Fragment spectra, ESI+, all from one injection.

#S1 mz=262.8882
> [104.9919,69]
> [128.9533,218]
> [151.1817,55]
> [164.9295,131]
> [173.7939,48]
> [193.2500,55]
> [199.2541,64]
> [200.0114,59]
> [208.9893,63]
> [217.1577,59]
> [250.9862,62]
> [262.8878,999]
Likely inorganic or metal-containing ion. This scan alone may not settle the call. (p = 0.78). Retention 1.5 min.

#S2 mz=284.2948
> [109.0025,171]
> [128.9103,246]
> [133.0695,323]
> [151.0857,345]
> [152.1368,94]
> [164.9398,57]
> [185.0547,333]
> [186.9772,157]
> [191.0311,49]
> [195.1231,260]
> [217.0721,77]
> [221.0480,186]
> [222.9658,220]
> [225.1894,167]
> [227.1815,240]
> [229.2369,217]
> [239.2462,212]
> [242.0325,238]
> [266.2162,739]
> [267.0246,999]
Composition C18H38NO+; not identified further. Much of the strong signal is not assigned to this ion. Retention 1.9 min.

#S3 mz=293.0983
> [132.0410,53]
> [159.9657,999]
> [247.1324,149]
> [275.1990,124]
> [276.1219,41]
Ion formula probably C10H17N2O8+. This scan alone may not settle the call. Much of the strong signal is not assigned to this ion. Retention 2.6 min.

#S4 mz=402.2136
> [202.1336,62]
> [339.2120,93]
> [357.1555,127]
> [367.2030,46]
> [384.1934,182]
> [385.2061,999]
Ion formula probably C19H32NO8+. This scan alone may not settle the call. Retention 2.7 min.

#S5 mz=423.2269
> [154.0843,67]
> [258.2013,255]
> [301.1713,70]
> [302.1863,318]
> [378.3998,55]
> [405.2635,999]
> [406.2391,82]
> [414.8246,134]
Composition C25H31N2O4+; not identified further. This scan alone may not settle the call. Much of the strong signal is not assigned to this ion. Retention 2.9 min.

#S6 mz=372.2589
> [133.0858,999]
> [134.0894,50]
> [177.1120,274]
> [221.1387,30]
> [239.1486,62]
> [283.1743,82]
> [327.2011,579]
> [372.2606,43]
Ion formula probably C16H38NO8+. (p = 0.57). Retention 3.2 min.
Fragment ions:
- 133.0858 = C6H13O3+
- 177.1120 = C8H17O4+
- 239.1486 = C10H23O6+
- 283.1743 = C12H27O7+ loss of C4H11NO
- 327.2011 = C14H31O8+ loss of C2H7N
- 372.2606 = C16H38NO8+ precursor
Chance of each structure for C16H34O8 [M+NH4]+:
- 0.28 CCOCCOCCOCCOCCOCCOCCOCCO
- 0.05 CCC(O)COCCOCCOCCOCCOCCOCCO
- 0.67 other

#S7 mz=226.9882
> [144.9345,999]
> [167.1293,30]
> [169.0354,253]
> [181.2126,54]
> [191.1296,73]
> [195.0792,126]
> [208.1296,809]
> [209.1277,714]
Reads as salt cluster ion (C4H7O5Na4+). This scan alone may not settle the call. (p = 0.95). Retention 3.3 min.

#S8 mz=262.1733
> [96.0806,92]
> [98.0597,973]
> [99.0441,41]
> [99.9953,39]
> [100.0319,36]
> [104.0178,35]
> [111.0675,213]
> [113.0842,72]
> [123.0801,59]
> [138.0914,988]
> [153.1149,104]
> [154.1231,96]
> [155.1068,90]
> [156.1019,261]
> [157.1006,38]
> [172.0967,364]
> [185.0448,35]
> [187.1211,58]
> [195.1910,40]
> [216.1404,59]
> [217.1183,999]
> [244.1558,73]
Formula: undetermined. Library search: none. Retention 4.1 min.

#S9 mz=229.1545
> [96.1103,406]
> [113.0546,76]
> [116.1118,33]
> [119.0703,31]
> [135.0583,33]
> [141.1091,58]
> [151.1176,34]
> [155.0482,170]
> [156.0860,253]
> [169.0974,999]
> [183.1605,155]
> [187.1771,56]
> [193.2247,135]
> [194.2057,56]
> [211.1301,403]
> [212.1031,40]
Ion formula probably C11H21N2O3+. Much of the strong signal is not assigned to this ion. Retention 5.3 min.

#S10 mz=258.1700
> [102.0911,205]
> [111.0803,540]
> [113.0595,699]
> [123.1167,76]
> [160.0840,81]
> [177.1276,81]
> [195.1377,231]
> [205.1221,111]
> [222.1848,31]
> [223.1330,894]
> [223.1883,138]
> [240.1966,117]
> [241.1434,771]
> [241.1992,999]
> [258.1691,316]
Composition C13H24NO4+; not identified further. (p = 1.00). Retention 5.5 min.
Fragment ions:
- 111.0803 = C7H11O+
- 113.0595 = C6H9O2+
- 123.1167 = C9H15+
- 177.1276 = C12H17O+ loss of CH7NO3
- 195.1377 = C12H19O2+ loss of CH5NO2
- 205.1221 = C13H17O2+ loss of 2 H2O + NH3
- 223.1330 = C13H19O3+ loss of H2O + NH3
- 241.1434 = C13H21O4+ loss of NH3
- 258.1691 = C13H24NO4+ precursor

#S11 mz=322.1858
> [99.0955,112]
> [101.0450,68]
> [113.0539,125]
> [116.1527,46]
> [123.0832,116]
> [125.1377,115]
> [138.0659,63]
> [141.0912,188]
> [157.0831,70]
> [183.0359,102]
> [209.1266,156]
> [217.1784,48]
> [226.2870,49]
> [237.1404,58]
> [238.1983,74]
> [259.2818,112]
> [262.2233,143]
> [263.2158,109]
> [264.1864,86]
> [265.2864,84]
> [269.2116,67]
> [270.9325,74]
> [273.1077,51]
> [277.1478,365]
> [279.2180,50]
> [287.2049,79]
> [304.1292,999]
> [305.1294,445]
By mass alone: 141.0912 C8H13O2+, 138.0659 C6H8N3O+. Formula: undetermined. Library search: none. Retention 5.8 min.

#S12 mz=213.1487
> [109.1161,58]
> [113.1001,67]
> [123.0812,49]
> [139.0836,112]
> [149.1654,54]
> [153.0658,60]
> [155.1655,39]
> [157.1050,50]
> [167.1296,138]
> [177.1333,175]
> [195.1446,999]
Composition C12H21O3+; not identified further. This scan alone may not settle the call. Much of the strong signal is not assigned to this ion. Retention 5.9 min.

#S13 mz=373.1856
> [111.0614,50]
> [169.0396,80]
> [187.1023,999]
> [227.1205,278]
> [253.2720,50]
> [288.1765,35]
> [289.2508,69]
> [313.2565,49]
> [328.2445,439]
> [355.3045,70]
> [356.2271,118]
Composition C18H29O8+; not identified further. This scan alone may not settle the call. Much of the strong signal is not assigned to this ion. Retention 6.8 min.

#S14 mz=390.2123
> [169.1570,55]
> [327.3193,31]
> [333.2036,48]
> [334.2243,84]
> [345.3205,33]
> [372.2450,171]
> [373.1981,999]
Composition C18H32NO8+; not identified further. This scan alone may not settle the call. Much of the strong signal is not assigned to this ion. Retention 6.8 min.

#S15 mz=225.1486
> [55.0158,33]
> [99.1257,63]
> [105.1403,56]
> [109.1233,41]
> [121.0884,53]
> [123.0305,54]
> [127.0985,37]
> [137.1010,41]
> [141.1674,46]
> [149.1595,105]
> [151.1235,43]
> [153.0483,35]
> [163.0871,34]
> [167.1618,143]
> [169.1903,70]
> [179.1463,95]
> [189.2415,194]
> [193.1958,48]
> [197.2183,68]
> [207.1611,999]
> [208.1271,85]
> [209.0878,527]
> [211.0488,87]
Ion formula probably C13H21O3+. This scan alone may not settle the call. Much of the strong signal is not assigned to this ion. Retention 7.6 min.

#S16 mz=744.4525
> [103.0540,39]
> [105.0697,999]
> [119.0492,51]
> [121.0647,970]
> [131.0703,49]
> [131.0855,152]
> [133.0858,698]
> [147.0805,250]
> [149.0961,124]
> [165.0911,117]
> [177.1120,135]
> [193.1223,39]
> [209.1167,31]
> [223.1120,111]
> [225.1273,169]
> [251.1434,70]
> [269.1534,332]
C38H66NO13+; most likely C38H62O13 as [M+NH4]+. No structure assigned. (p = 0.86). Retention 8.4 min.
Fragment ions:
- 105.0697 = C8H9+
- 119.0492 = C8H7O+
- 121.0647 = C8H9O+
- 131.0703 = C6H11O3+
- 131.0855 = C10H11+
- 133.0858 = C6H13O3+
- 147.0805 = C10H11O+
- 149.0961 = C10H13O+
- 165.0911 = C10H13O2+
- 177.1120 = C8H17O4+
- 223.1120 = C16H15O+
- 225.1273 = C16H17O+
- 251.1434 = C18H19O+
- 269.1534 = C18H21O2+
Chance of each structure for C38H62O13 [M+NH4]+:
- 0.09 OCCOCCOCCOCCOCCOCCOCCOCCOCCOCCOCCOCCOc1ccc(CCc2ccccc2)cc1 (in silico)
- 0.04 CC(c1ccccc1)c1ccc(OCCOCCOCCOCCOCCOCCOCCOCCOCCOCCOCCOCCO)cc1 (in silico)
- 0.03 OCCOCCOCCOCCOCCOCCOCCOCCOCCOCCOCCOCCOc1ccccc1CCc1ccccc1 (in silico)
- 0.84 other

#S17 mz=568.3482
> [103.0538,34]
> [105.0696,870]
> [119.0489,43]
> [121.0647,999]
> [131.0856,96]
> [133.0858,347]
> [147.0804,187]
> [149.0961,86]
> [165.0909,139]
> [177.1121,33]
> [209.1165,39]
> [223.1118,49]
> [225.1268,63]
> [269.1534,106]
C30H50NO9+; most likely C30H46O9 as [M+NH4]+. No structure assigned. (p = 0.85). Retention 8.8 min.
Fragment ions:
- 105.0696 = C8H9+
- 119.0489 = C8H7O+
- 121.0647 = C8H9O+
- 131.0856 = C10H11+
- 133.0858 = C6H13O3+
- 147.0804 = C10H11O+
- 149.0961 = C10H13O+
- 165.0909 = C10H13O2+
- 223.1118 = C16H15O+
- 225.1268 = C16H17O+
- 269.1534 = C18H21O2+
Chance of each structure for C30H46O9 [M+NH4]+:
- 0.10 CC(c1ccccc1)c1ccc(OCCOCCOCCOCCOCCOCCOCCOCCO)cc1 (in silico)
- 0.90 other

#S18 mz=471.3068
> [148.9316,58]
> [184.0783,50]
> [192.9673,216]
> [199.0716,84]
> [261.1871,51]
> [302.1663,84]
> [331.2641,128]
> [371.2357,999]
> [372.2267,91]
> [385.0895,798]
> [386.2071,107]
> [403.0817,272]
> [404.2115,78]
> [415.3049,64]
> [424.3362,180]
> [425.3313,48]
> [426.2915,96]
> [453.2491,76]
Ion formula probably C24H43N2O7+. This scan alone may not settle the call. Retention 9.0 min.

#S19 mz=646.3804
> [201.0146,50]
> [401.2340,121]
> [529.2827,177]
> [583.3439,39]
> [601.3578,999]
Ion formula probably C33H52N5O8+. (p = 0.57). Retention 9.2 min.
Fragment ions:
- 201.0146 = C6H5N2O6+
- 529.2827 = C31H37N4O4+
- 601.3578 = C32H49N4O7+ loss of CH3NO

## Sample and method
Species: Homo sapiens
Acquired on: LTQ Orbitrap Velos
Time: 48 h
Treatment: icMERS-CoV infection
Method: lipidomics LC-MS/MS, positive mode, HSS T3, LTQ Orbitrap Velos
Material: primary lung fibroblasts
Title: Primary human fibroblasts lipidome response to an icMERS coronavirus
